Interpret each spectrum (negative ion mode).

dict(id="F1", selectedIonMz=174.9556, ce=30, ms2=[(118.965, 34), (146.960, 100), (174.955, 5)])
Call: Likely calcium adduct ion: CaC3H3O6-. A better scan would help confirm this. Eluted at 796 s.

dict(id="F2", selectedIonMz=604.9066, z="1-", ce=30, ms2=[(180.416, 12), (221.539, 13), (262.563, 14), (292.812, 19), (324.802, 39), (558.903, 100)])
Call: Reads as inorganic or metal-containing ion. Eluted at 797 s.

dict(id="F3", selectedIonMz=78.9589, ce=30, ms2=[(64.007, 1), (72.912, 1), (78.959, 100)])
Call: Ion formula probably CClO2-. A better scan would help confirm this. Eluted at 800 s.

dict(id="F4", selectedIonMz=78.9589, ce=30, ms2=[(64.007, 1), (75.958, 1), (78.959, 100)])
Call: Ion formula probably CClO2-. A better scan would help confirm this. Eluted at 805 s.

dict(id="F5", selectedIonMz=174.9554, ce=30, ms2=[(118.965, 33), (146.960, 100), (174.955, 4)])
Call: Likely calcium adduct ion: CaC3H3O6-. A better scan would help confirm this. Eluted at 805 s.

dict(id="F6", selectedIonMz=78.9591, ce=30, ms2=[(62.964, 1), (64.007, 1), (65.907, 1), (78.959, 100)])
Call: Ion formula probably CClO2-. Eluted at 809 s.

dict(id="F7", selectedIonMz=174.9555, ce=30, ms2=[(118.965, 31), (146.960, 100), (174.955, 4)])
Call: Likely calcium adduct ion: CaC3H3O6-. A better scan would help confirm this. Eluted at 822 s.

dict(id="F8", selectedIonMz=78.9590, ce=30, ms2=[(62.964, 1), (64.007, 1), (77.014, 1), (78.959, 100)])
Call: Ion formula probably CClO2-. Eluted at 830 s.

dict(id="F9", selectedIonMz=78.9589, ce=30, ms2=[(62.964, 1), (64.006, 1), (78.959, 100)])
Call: Ion formula probably CClO2-. A better scan would help confirm this. Eluted at 834 s.

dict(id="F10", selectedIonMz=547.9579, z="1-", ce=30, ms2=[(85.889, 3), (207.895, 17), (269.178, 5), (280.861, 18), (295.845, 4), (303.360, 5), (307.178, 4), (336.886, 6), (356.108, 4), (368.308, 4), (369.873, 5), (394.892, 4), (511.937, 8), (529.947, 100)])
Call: Reads as inorganic or metal-containing ion. Eluted at 837 s.

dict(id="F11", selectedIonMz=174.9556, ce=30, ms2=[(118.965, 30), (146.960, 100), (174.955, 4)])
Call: Reads as inorganic or metal-containing ion. Eluted at 843 s.

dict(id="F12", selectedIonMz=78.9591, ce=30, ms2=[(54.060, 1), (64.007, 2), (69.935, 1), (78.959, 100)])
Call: Ion formula probably CClO2-. A better scan would help confirm this. Eluted at 851 s.

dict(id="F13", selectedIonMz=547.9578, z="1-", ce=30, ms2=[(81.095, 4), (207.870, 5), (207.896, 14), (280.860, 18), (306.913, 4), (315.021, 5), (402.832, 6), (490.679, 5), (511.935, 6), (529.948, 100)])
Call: Reads as inorganic or metal-containing ion. Eluted at 867 s.

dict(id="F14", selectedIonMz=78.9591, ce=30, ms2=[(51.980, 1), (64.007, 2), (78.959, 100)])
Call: Ion formula probably CClO2-. A better scan would help confirm this. Eluted at 880 s.

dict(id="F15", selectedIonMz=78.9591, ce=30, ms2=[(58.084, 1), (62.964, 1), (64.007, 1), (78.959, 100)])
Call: Ion formula probably CClO2-. Eluted at 889 s.

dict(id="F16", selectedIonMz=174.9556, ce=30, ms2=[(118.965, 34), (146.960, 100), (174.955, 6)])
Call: Reads as inorganic or metal-containing ion. Eluted at 889 s.

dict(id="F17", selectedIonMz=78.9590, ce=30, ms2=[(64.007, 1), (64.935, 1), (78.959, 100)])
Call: Ion formula probably CClO2-. A better scan would help confirm this. Eluted at 897 s.

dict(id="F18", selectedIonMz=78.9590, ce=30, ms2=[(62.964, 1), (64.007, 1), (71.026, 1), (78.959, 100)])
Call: Ion formula probably CClO2-. Eluted at 901 s.

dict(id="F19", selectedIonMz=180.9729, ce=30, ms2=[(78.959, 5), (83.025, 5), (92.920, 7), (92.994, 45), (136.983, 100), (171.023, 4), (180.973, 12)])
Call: Reads as inorganic or metal-containing ion. Eluted at 920 s.

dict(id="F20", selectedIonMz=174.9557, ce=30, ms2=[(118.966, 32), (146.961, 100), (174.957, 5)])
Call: Likely calcium adduct ion: CaC3H3O6-. A better scan would help confirm this. Eluted at 935 s.

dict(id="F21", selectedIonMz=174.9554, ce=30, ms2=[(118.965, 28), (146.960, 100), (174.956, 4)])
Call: Reads as inorganic or metal-containing ion. Eluted at 939 s.

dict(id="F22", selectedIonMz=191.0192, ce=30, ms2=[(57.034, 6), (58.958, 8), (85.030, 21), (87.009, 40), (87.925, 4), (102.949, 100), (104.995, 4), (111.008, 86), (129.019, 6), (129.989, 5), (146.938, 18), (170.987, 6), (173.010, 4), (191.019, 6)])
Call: [M-H]- of C6H8O7, probably Citric acid, O=C(O)CC(O)(CC(=O)O)C(=O)O. The spectrum may be mixed. Eluted at 956 s.
Fragment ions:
57.034: C3H5O-
85.030: C4H5O2-
87.009: C3H3O3-
111.008: C5H3O3- (CH4O4 lost)
129.019: C5H5O4- (CH2O3 lost)
191.019: C6H7O7- (precursor)
Ranked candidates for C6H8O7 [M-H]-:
0.82 Citric acid, O=C(O)CC(O)(CC(=O)O)C(=O)O
0.18 something else

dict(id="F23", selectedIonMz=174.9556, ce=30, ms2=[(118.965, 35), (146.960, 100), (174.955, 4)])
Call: Likely calcium adduct ion: CaC3H3O6-. A better scan would help confirm this. Eluted at 960 s.

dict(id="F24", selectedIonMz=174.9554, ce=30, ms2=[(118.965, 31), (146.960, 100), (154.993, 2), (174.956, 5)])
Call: Reads as inorganic or metal-containing ion. A better scan would help confirm this. Eluted at 981 s.

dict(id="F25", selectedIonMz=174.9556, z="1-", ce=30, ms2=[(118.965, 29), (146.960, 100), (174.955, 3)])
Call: Reads as inorganic or metal-containing ion. A better scan would help confirm this. Eluted at 985 s.

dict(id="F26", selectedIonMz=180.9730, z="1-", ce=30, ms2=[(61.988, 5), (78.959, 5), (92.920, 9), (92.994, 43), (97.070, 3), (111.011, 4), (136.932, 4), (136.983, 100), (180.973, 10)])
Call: Reads as inorganic or metal-containing ion. Eluted at 991 s.

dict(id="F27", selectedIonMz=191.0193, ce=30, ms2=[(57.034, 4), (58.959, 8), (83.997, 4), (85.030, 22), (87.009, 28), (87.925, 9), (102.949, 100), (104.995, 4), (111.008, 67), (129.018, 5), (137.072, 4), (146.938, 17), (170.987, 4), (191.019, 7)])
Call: [M-H]- of C6H8O7, probably Citric acid, O=C(O)CC(O)(CC(=O)O)C(=O)O. Much of the strong signal is not assigned to this ion. The spectrum may be mixed. Eluted at 1002 s.

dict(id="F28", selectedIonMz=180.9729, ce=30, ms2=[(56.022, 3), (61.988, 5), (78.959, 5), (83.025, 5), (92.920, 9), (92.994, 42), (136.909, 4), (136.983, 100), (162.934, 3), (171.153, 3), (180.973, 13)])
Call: Reads as inorganic or metal-containing ion. Eluted at 1029 s.

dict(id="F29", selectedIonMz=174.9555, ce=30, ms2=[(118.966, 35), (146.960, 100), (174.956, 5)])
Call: Reads as inorganic or metal-containing ion. A better scan would help confirm this. Eluted at 1035 s.

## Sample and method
Instrument: Thermo Q Exactive HF hybrid Orbitrap
Study design: HEK293T cells transfected with GFP or SCCPDH-Myc were treated with DMSO or the CF corrector VX-445 to probe the off-target SCCPDH. Untargeted metabolomics tests whether SCCPDH overexpression alters amino acid metabolism and whether VX-445 gives opposite changes.
Run type: pooled QC
This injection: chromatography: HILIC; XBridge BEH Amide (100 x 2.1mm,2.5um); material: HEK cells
Data set: Photoaffinity ligand of Cystic Fibrosis corrector VX-445 identifies SCCPDH as an off-target
